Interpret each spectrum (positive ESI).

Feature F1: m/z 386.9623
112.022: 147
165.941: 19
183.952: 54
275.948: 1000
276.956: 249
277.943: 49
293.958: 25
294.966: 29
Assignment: Likely inorganic or metal-containing ion. Estimated probability 0.80. Eluted at 197 s.

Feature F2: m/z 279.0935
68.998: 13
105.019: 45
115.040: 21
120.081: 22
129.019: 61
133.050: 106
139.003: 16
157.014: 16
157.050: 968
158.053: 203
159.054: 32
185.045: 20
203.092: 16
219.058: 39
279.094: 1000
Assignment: Ion formula probably C18H16OP+. Much of the strong signal is not assigned to this ion. Eluted at 396 s.

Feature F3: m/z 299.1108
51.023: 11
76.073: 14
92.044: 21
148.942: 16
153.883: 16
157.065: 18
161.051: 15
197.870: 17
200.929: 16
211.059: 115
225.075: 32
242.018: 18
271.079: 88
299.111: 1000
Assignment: [M+Na]+ of C12H20O7, probably Triethyl citrate, CCOC(=O)CC(O)(CC(=O)OCC)C(=O)OCC. Likely class: Carboxylic acids and derivatives. Estimated probability 0.87. Eluted at 220 s.
Assigned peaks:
  299.111: C12H20NaO7+ precursor
  271.079: C10H16NaO7+ (loss of C2H4)
  225.075: C9H14NaO5+ (loss of C3H6O2)
  211.059: C8H12NaO5+ (loss of C4H8O2)
  51.023: C4H3+
Possible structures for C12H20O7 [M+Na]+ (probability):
  Triethyl citrate, CCOC(=O)CC(O)(CC(=O)OCC)C(=O)OCC (87%)
  none of these (13%)

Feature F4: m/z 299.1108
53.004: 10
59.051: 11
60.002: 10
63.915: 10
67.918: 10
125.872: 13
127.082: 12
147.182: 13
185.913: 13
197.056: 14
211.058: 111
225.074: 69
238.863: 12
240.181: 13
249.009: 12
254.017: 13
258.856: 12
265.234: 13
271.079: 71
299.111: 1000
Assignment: [M+Na]+ of C12H20O7, probably Triethyl citrate, CCOC(=O)CC(O)(CC(=O)OCC)C(=O)OCC. This scan alone may not settle the call. Estimated probability 0.84. Eluted at 297 s.
Assigned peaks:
  299.111: C12H20NaO7+ precursor
  271.079: C10H16NaO7+ (loss of C2H4)
  225.074: C9H14NaO5+ (loss of C3H6O2)
  211.058: C8H12NaO5+ (loss of C4H8O2)
Possible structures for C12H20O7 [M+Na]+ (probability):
  Triethyl citrate, CCOC(=O)CC(O)(CC(=O)OCC)C(=O)OCC (84%)
  none of these (16%)

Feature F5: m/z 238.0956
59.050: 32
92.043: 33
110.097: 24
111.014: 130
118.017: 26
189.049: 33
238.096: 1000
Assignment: The ion is C12H13N3NaO+. Another ion of the same compound would help confirm this. Eluted at 413 s.

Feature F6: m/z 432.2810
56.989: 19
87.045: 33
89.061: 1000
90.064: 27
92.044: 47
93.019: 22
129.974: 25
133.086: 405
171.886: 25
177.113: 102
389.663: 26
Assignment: [M+NH4]+ of C18H38O10, probably Nonaethylene glycol, OCCOCCOCCOCCOCCOCCOCCOCCOCCO. Estimated probability 0.86. Eluted at 402 s.
Assigned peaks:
  177.113: C8H17O4+ (*CCOCCOCCOCCO)
  133.086: C6H13O3+ (*CCOCCOCCO)
  89.061: C4H9O2+ (*CCOCCO)
Possible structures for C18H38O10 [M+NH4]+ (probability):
  Nonaethylene glycol, OCCOCCOCCOCCOCCOCCOCCOCCOCCO (86%)
  none of these (14%)

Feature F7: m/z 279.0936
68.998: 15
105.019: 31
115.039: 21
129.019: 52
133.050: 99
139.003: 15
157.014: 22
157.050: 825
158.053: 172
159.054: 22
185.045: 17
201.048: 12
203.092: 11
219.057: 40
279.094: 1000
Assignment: Ion formula probably C18H16OP+. Eluted at 309 s.

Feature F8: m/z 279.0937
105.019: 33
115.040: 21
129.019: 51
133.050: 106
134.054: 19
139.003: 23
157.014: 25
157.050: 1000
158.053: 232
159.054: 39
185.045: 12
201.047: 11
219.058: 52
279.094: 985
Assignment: Ion formula probably C18H16OP+. Much of the strong signal is not assigned to this ion. Eluted at 244 s.

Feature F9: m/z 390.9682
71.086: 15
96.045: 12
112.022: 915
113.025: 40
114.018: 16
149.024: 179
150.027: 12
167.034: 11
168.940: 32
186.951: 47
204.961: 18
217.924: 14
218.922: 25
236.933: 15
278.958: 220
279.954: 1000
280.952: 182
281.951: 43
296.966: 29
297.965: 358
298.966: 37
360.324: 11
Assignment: Likely inorganic or metal-containing ion. Estimated probability 0.80. Eluted at 208 s.

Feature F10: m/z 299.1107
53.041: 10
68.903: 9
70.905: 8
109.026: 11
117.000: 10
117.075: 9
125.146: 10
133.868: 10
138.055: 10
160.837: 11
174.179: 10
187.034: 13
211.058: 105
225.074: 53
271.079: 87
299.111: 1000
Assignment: [M+Na]+ of C12H20O7; best candidate, uncertain: Triethyl citrate, CCOC(=O)CC(O)(CC(=O)OCC)C(=O)OCC. Likely class: Carboxylic acids and derivatives. This scan alone may not settle the call. Estimated probability 0.57. Eluted at 199 s.
Assigned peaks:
  299.111: C12H20NaO7+ precursor
  271.079: C10H16NaO7+ (loss of C2H4)
  225.074: C9H14NaO5+ (loss of C3H6O2)
  211.058: C8H12NaO5+ (loss of C4H8O2)
  109.026: C4H6NaO2+
Possible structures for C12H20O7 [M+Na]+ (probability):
  Triethyl citrate, CCOC(=O)CC(O)(CC(=O)OCC)C(=O)OCC (57%)
  none of these (43%)

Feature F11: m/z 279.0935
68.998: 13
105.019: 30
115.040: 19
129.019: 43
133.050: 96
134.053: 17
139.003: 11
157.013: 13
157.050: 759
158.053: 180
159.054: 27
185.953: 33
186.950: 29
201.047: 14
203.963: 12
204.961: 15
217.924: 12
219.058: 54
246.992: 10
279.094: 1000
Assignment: Ion formula probably C18H16OP+. Eluted at 178 s.

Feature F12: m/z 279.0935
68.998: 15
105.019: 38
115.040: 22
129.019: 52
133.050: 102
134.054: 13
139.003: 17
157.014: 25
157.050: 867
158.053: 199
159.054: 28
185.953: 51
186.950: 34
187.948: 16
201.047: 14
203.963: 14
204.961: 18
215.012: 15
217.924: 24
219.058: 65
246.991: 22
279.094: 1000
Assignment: Ion formula probably C18H16OP+. Much of the strong signal is not assigned to this ion. Eluted at 200 s.

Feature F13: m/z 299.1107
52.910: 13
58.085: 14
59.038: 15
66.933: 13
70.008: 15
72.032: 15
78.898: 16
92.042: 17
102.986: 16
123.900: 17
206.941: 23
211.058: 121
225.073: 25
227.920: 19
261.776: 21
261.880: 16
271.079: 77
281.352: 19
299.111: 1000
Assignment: Tentatively Triethyl citrate, CCOC(=O)CC(O)(CC(=O)OCC)C(=O)OCC or a related isomer (C12H20O7, [M+Na]+). Eluted at 395 s.

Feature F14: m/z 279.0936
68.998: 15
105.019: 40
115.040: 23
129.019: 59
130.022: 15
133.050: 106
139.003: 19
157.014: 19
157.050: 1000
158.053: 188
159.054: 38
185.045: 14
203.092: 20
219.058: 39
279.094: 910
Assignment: Ion formula probably C18H16OP+. Much of the strong signal is not assigned to this ion. Eluted at 342 s.

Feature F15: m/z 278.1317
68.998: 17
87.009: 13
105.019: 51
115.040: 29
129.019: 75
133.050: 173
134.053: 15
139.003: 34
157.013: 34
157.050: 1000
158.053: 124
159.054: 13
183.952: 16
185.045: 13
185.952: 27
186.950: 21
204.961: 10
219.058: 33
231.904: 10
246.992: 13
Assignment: [M+H]+ of C12H20O7; best candidate, uncertain: Triethyl citrate, CCOC(=O)CC(O)(CC(=O)OCC)C(=O)OCC. The selected precursor is its M+1 isotope peak. Estimated probability 0.61. Eluted at 197 s.

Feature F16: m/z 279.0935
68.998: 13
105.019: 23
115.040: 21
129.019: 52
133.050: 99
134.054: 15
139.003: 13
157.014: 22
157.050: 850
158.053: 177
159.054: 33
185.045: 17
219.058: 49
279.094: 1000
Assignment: Ion formula probably C18H16OP+. Much of the strong signal is not assigned to this ion. Eluted at 266 s.

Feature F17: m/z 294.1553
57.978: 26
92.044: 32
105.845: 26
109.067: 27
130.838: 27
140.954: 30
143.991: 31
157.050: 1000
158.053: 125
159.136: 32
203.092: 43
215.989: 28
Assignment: [M+NH4]+ of C12H20O7, probably Triethyl citrate, CCOC(=O)CC(O)(CC(=O)OCC)C(=O)OCC. Likely class: Carboxylic acids and derivatives. Estimated probability 0.86. Eluted at 189 s.
Assigned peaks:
  203.092: C9H15O5+ (loss of C3H9NO2)
Possible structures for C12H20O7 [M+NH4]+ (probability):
  Triethyl citrate, CCOC(=O)CC(O)(CC(=O)OCC)C(=O)OCC (86%)
  none of these (14%)

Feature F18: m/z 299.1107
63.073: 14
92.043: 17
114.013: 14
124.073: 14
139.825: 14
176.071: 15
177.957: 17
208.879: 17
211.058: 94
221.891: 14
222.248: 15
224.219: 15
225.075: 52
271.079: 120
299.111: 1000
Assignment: [M+Na]+ of C12H20O7; best candidate, uncertain: Triethyl citrate, CCOC(=O)CC(O)(CC(=O)OCC)C(=O)OCC. This scan alone may not settle the call. Estimated probability 0.51. Eluted at 417 s.
Assigned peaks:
  299.111: C12H20NaO7+ precursor
  271.079: C10H16NaO7+ (loss of C2H4)
  225.075: C9H14NaO5+ (loss of C3H6O2)
  211.058: C8H12NaO5+ (loss of C4H8O2)
Possible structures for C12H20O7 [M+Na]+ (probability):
  Triethyl citrate, CCOC(=O)CC(O)(CC(=O)OCC)C(=O)OCC (51%)
  none of these (49%)

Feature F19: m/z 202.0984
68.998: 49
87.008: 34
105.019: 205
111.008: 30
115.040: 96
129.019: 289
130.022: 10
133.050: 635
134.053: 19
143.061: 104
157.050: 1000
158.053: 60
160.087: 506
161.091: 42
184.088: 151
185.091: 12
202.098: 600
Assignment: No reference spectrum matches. No confident formula. Precursor loses H2O to 184.088, C2H2O to 160.087. Low-mass fragments fit 160.087 C9H10N3+, 143.061 C9H7N2+. Eluted at 382 s.

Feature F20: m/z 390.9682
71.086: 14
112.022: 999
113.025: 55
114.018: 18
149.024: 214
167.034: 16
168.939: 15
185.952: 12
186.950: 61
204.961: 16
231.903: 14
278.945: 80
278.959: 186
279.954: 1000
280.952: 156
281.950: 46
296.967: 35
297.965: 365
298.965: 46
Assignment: Likely inorganic or metal-containing ion. Estimated probability 0.80. Eluted at 171 s.

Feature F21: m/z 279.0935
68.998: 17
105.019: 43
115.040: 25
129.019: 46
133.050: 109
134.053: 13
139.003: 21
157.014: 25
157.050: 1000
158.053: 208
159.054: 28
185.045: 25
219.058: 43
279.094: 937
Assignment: Ion formula probably C18H16OP+. Much of the strong signal is not assigned to this ion. Eluted at 375 s.

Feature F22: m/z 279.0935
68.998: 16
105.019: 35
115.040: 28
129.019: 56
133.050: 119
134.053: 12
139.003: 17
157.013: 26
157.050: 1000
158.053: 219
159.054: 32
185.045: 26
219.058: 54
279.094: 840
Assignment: Ion formula probably C18H16OP+. Much of the strong signal is not assigned to this ion. Eluted at 418 s.

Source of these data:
Organism or sample type: Homo sapiens
MS platform: Q Exactive
Material: cultured cells
Data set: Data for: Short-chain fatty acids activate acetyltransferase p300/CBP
